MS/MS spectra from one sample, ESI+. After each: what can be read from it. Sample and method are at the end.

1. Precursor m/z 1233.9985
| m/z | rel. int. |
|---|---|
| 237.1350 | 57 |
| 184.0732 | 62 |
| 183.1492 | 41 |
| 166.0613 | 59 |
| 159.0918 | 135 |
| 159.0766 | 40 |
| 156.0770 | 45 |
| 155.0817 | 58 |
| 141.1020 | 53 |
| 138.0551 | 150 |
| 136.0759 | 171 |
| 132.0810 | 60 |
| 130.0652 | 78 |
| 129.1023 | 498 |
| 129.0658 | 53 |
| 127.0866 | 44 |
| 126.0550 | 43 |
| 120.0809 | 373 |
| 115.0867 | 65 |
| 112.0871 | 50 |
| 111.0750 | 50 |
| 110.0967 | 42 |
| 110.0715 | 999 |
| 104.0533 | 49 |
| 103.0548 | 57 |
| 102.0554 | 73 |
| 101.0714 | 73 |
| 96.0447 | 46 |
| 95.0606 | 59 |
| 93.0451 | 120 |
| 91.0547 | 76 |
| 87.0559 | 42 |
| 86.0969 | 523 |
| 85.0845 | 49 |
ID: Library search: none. No formula scored well. By mass alone: 159.0918 C10H11N2+, 132.0810 C9H10N+, 130.0652 C9H8N+, 129.0658 C5H9N2O2+, 120.0809 C8H10N+, 115.0867 C5H11N2O+, 110.0715 C5H8N3+, 103.0548 C8H7+, 102.0554 C4H8NO2+, 101.0714 C4H9N2O+, 95.0606 C5H7N2+, 93.0451 C5H5N2+, 91.0547 C7H7+, 86.0969 C5H12N+. It comes off at 2.7 min.

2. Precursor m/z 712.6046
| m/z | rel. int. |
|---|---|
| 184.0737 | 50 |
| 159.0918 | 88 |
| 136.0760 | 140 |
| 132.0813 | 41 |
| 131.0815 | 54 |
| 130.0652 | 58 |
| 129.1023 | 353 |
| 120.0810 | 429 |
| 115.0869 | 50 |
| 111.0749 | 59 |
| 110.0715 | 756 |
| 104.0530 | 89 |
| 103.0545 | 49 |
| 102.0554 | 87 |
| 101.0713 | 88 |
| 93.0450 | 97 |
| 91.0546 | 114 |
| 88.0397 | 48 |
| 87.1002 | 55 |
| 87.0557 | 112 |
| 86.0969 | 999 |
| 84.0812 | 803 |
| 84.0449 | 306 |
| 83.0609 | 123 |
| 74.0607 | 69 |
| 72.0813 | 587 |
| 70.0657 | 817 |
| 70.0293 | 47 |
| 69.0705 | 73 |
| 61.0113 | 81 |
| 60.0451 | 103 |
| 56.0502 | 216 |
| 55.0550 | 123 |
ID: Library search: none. No formula scored well. By mass alone: 159.0918 C10H11N2+, 131.0815 C5H11N2O2+, 130.0652 C9H8N+, 120.0810 C8H10N+, 110.0715 C5H8N3+, 102.0554 C4H8NO2+, 101.0713 C4H9N2O+, 93.0450 C5H5N2+, 91.0546 C7H7+, 87.0557 C3H7N2O+, 86.0969 C5H12N+, 84.0812 C5H10N+, 84.0449 C4H6NO+, 83.0609 C4H7N2+, 74.0607 C3H8NO+, 72.0813 C4H10N+, 70.0657 C4H8N+, 69.0705 C5H9+, 60.0451 C2H6NO+, 56.0502 C3H6N+, 55.0550 C4H7+. It comes off at 2.7 min.

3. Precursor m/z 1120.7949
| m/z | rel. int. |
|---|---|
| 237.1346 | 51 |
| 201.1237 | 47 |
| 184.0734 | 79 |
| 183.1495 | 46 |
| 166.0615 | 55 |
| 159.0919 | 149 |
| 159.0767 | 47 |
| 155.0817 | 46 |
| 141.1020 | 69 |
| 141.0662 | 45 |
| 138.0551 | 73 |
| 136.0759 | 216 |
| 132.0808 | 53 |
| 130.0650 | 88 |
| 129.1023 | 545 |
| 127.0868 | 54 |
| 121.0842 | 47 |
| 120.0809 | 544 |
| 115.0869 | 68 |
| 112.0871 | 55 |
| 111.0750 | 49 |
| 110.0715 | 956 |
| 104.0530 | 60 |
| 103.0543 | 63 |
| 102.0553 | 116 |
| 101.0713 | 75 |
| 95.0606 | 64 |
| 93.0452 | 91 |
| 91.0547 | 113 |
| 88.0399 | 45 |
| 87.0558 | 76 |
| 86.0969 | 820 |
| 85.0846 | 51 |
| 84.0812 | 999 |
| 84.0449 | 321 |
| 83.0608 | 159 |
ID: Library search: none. No formula scored well. By mass alone: 159.0919 C10H11N2+, 132.0808 C9H10N+, 130.0650 C9H8N+, 120.0809 C8H10N+, 115.0869 C5H11N2O+, 112.0871 C5H10N3+, 110.0715 C5H8N3+, 103.0543 C8H7+, 102.0553 C4H8NO2+, 101.0713 C4H9N2O+, 95.0606 C5H7N2+, 93.0452 C5H5N2+, 91.0547 C7H7+, 87.0558 C3H7N2O+, 86.0969 C5H12N+, 84.0812 C5H10N+, 84.0449 C4H6NO+, 83.0608 C4H7N2+. It comes off at 2.7 min.

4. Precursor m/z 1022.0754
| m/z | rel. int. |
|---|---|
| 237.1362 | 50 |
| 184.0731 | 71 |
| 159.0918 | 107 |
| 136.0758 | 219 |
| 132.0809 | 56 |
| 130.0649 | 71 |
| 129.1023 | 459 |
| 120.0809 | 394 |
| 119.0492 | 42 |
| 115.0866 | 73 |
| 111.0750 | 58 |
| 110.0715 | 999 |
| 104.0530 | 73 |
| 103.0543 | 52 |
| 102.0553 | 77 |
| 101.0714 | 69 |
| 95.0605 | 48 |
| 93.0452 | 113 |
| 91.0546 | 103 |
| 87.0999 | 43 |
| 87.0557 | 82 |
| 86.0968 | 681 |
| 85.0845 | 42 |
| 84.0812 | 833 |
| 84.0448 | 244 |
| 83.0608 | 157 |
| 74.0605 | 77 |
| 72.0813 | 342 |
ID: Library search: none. No formula scored well. By mass alone: 159.0918 C10H11N2+, 132.0809 C9H10N+, 130.0649 C9H8N+, 120.0809 C8H10N+, 115.0866 C5H11N2O+, 110.0715 C5H8N3+, 103.0543 C8H7+, 102.0553 C4H8NO2+, 101.0714 C4H9N2O+, 93.0452 C5H5N2+, 91.0546 C7H7+, 87.0557 C3H7N2O+, 86.0968 C5H12N+, 84.0812 C5H10N+, 84.0448 C4H6NO+, 83.0608 C4H7N2+, 74.0605 C3H8NO+, 72.0813 C4H10N+. It comes off at 2.7 min.

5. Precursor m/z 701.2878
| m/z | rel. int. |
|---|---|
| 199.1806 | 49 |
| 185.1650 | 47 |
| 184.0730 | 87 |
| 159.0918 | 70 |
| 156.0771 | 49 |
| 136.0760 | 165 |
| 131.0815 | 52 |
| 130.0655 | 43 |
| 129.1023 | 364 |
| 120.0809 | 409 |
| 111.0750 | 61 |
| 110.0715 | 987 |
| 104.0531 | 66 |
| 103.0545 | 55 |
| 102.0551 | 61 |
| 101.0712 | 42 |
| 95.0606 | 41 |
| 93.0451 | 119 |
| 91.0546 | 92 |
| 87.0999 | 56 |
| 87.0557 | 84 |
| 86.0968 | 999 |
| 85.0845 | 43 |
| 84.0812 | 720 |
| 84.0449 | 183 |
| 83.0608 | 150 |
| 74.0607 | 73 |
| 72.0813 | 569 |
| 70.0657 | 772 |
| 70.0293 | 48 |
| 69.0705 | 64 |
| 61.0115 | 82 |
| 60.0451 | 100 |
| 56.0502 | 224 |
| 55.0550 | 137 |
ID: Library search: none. No formula scored well. By mass alone: 159.0918 C10H11N2+, 131.0815 C5H11N2O2+, 120.0809 C8H10N+, 110.0715 C5H8N3+, 103.0545 C8H7+, 102.0551 C4H8NO2+, 93.0451 C5H5N2+, 91.0546 C7H7+, 87.0557 C3H7N2O+, 86.0968 C5H12N+, 84.0812 C5H10N+, 84.0449 C4H6NO+, 83.0608 C4H7N2+, 74.0607 C3H8NO+, 72.0813 C4H10N+, 70.0657 C4H8N+, 69.0705 C5H9+, 60.0451 C2H6NO+, 56.0502 C3H6N+, 55.0550 C4H7+. It comes off at 2.8 min.

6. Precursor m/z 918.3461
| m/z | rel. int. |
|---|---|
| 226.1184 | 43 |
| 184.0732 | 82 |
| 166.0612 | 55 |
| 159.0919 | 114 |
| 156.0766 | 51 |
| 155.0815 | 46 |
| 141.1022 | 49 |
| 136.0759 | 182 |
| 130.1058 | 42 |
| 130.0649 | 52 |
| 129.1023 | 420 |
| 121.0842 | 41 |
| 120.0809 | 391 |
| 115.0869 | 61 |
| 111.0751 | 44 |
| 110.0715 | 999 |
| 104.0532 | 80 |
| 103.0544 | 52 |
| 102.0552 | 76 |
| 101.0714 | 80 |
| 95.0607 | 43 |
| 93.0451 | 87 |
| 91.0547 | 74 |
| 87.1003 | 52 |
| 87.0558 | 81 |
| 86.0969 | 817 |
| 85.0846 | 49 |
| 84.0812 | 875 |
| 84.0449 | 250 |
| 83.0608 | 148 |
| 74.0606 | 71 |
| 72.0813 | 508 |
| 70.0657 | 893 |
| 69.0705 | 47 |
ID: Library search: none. No formula scored well. By mass alone: 159.0919 C10H11N2+, 156.0766 C6H10N3O2+, 130.0649 C9H8N+, 120.0809 C8H10N+, 115.0869 C5H11N2O+, 110.0715 C5H8N3+, 103.0544 C8H7+, 102.0552 C4H8NO2+, 101.0714 C4H9N2O+, 93.0451 C5H5N2+, 91.0547 C7H7+, 87.0558 C3H7N2O+, 86.0969 C5H12N+, 84.0812 C5H10N+, 84.0449 C4H6NO+, 83.0608 C4H7N2+, 74.0606 C3H8NO+, 72.0813 C4H10N+, 70.0657 C4H8N+. It comes off at 2.8 min.

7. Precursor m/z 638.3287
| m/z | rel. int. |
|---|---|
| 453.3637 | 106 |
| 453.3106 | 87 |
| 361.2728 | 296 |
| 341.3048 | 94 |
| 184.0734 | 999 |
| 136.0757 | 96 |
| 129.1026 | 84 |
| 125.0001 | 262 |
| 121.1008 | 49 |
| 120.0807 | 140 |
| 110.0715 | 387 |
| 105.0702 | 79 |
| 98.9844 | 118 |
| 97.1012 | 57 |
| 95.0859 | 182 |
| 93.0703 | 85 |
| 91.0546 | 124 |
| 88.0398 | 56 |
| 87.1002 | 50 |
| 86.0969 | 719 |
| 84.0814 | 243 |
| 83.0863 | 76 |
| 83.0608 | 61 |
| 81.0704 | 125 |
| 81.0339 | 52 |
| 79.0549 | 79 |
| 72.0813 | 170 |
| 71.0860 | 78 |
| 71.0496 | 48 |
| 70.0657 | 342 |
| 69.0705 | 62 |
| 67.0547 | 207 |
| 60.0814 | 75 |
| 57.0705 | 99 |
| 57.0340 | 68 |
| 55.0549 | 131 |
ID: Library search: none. No formula scored well. By mass alone: 120.0807 C8H10N+, 110.0715 C5H8N3+, 105.0702 C8H9+, 97.1012 C7H13+, 95.0859 C7H11+, 93.0703 C7H9+, 91.0546 C7H7+, 88.0398 C3H6NO2+, 86.0969 C5H12N+, 84.0814 C5H10N+, 83.0863 C6H11+, 83.0608 C4H7N2+, 81.0704 C6H9+, 81.0339 C5H5O+, 79.0549 C6H7+, 72.0813 C4H10N+, 71.0860 C5H11+, 70.0657 C4H8N+, 69.0705 C5H9+, 67.0547 C5H7+, 60.0814 C3H10N+, 57.0705 C4H9+, 57.0340 C3H5O+, 55.0549 C4H7+. It comes off at 2.9 min.

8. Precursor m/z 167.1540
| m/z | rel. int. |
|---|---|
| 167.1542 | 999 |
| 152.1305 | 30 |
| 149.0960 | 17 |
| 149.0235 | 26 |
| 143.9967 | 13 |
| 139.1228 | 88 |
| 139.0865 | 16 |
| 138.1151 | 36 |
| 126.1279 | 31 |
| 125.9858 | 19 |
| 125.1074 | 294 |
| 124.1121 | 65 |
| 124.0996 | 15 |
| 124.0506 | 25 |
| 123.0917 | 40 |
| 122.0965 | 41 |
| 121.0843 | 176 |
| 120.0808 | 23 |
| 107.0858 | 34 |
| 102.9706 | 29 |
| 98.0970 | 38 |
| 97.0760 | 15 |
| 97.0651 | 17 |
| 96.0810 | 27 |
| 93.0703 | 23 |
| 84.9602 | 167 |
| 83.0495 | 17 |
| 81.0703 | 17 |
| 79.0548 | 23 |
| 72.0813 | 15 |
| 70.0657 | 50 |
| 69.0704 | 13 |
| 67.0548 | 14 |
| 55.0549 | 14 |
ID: Composition C10H19N2+; not identified further. A better scan would help confirm this. Confidence 0.97. It comes off at 3.0 min.
Peaks:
- 55.0549 C4H7+
- 67.0548 C5H7+
- 69.0704 C5H9+ (loss of C5H10N2)
- 70.0657 C4H8N+ (loss of C6H11N)
- 72.0813 C4H10N+ (loss of C6H9N)
- 79.0548 C6H7+ (loss of C4H12N2)
- 81.0703 C6H9+ (loss of C4H10N2)
- 93.0703 C7H9+ (loss of C3H10N2)
- 96.0810 C6H10N+ (loss of C4H9N)
- 97.0760 C5H9N2+ (loss of C5H10)
- 98.0970 C6H12N+ (loss of C4H7N)
- 107.0858 C8H11+ (loss of C2H8N2)
- 122.0965 C8H12N+ (loss of C2H7N)
- 124.1121 C8H14N+ (loss of C2H5N)
- 125.1074 C7H13N2+ (loss of C3H6)
- 126.1279 C8H16N+ (loss of C2H3N)
- 139.1228 C8H15N2+ (loss of C2H4)
- 167.1542 precursor

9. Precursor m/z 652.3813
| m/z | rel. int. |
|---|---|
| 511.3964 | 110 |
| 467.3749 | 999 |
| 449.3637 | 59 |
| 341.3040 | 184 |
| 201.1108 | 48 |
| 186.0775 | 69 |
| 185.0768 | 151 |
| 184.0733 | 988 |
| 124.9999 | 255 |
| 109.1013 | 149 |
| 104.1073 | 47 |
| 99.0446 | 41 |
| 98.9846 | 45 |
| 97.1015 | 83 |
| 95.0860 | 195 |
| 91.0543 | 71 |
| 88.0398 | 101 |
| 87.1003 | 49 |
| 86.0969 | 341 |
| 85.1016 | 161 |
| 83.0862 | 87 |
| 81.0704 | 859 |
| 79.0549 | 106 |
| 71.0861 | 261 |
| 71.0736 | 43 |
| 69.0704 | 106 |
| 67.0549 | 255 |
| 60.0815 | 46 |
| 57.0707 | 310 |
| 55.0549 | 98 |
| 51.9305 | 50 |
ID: Tentatively the lipid PS 25:1;O (C31H58NO11P, [M+H]+). Confidence 0.84. It comes off at 3.1 min.
Peaks:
- 55.0549 C4H7+
- 57.0707 C4H9+
- 60.0815 C3H10N+
- 67.0549 C5H7+
- 69.0704 C5H9+
- 71.0861 C5H11+
- 79.0549 C6H7+
- 81.0704 C6H9+
- 83.0862 C6H11+
- 85.1016 C6H13+
- 86.0969 C5H12N+
- 88.0398 C3H6NO2+
- 91.0543 C7H7+
- 95.0860 C7H11+
- 97.1015 C7H13+
- 98.9846 H4O4P+
- 99.0446 C5H7O2+
- 104.1073 C5H14NO+
- 109.1013 C8H13+
- 124.9999 C2H6O4P+
- 184.0733 C5H15NO4P+
- 449.3637 C28H49O4+
- 467.3749 C28H51O5+

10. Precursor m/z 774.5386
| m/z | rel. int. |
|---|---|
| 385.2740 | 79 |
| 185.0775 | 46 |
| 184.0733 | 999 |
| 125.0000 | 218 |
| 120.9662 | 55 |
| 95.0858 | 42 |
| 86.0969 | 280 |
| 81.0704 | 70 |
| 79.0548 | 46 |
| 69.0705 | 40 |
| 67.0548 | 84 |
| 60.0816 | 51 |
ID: Best ion formula, uncertain: C45H77NO7P+. Class: Glycerophospholipids. A better scan would help confirm this. Confidence 0.84. It comes off at 4.2 min.
Peaks:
- 60.0816 C3H10N+
- 67.0548 C5H7+
- 69.0705 C5H9+
- 79.0548 C6H7+
- 81.0704 C6H9+
- 86.0969 C5H12N+
- 95.0858 C7H11+
- 125.0000 C2H6O4P+
- 184.0733 C5H15NO4P+

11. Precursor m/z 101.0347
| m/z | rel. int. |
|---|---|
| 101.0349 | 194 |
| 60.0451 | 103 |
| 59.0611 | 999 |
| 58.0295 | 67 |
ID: Best ion formula, uncertain: C3H5N2O2+. Some main peaks are unassigned, so the spectrum may be mixed. It comes off at 4.4 min.

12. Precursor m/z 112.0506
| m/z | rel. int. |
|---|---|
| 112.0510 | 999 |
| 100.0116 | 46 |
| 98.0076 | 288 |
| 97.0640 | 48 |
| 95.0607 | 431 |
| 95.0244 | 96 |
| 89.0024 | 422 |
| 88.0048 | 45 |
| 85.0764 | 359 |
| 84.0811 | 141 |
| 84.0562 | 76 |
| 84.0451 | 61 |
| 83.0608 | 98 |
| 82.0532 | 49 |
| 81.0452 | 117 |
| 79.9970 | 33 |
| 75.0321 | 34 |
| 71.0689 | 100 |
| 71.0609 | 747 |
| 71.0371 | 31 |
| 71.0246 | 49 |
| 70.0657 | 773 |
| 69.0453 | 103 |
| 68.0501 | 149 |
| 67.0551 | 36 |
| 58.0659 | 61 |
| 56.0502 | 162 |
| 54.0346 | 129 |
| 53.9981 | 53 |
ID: Best ion formula, uncertain: C4H6N3O+. It comes off at 5.3 min.

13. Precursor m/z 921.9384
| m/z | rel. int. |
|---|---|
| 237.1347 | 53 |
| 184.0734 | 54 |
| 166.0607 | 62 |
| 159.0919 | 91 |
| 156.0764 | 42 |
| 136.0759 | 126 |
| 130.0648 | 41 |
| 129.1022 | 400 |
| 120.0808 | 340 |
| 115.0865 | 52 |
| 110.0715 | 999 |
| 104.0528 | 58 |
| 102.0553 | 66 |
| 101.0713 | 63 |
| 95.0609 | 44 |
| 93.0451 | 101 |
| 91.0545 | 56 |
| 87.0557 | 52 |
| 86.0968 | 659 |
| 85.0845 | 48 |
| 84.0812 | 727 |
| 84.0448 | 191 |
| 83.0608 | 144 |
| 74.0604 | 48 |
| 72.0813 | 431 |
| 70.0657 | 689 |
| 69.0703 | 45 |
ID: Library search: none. No formula scored well. By mass alone: 159.0919 C10H11N2+, 120.0808 C8H10N+, 115.0865 C5H11N2O+, 110.0715 C5H8N3+, 102.0553 C4H8NO2+, 101.0713 C4H9N2O+, 93.0451 C5H5N2+, 91.0545 C7H7+, 87.0557 C3H7N2O+, 86.0968 C5H12N+, 84.0812 C5H10N+, 84.0448 C4H6NO+, 83.0608 C4H7N2+, 72.0813 C4H10N+, 70.0657 C4H8N+. It comes off at 5.8 min.

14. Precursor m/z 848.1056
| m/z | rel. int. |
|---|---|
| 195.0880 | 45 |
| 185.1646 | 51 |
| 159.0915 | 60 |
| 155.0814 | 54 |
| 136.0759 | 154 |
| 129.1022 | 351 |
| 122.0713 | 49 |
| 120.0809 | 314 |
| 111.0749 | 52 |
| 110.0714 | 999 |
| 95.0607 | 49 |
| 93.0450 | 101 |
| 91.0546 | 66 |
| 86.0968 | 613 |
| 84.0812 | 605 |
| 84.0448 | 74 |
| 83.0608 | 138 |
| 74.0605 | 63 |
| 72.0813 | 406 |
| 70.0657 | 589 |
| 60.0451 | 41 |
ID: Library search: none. No formula scored well. By mass alone: 159.0915 C10H11N2+, 120.0809 C8H10N+, 110.0714 C5H8N3+, 93.0450 C5H5N2+, 91.0546 C7H7+, 86.0968 C5H12N+, 84.0812 C5H10N+, 84.0448 C4H6NO+, 83.0608 C4H7N2+, 74.0605 C3H8NO+, 72.0813 C4H10N+, 70.0657 C4H8N+. It comes off at 5.8 min.

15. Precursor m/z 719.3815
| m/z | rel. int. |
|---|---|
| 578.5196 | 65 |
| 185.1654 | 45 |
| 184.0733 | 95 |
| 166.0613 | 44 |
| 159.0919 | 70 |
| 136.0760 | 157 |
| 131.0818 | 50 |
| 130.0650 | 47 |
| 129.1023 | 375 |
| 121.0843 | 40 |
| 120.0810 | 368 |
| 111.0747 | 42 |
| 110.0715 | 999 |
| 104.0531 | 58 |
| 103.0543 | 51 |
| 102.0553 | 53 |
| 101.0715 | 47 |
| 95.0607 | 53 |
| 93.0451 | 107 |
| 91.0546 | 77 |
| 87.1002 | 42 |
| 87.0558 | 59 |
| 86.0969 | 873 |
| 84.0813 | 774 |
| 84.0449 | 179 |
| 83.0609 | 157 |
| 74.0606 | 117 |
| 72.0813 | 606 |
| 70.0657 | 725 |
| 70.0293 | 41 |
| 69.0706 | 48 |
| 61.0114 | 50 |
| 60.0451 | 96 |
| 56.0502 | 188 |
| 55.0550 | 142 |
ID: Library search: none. No formula scored well. By mass alone: 159.0919 C10H11N2+, 131.0818 C5H11N2O2+, 120.0810 C8H10N+, 110.0715 C5H8N3+, 103.0543 C8H7+, 102.0553 C4H8NO2+, 95.0607 C5H7N2+, 93.0451 C5H5N2+, 91.0546 C7H7+, 87.0558 C3H7N2O+, 86.0969 C5H12N+, 84.0813 C5H10N+, 84.0449 C4H6NO+, 83.0609 C4H7N2+, 74.0606 C3H8NO+, 72.0813 C4H10N+, 70.0657 C4H8N+, 60.0451 C2H6NO+, 56.0502 C3H6N+, 55.0550 C4H7+. It comes off at 5.8 min.

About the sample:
Mass spectrometer: Q Exactive Plus
Method: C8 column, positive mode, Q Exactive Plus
Run type: blank
Data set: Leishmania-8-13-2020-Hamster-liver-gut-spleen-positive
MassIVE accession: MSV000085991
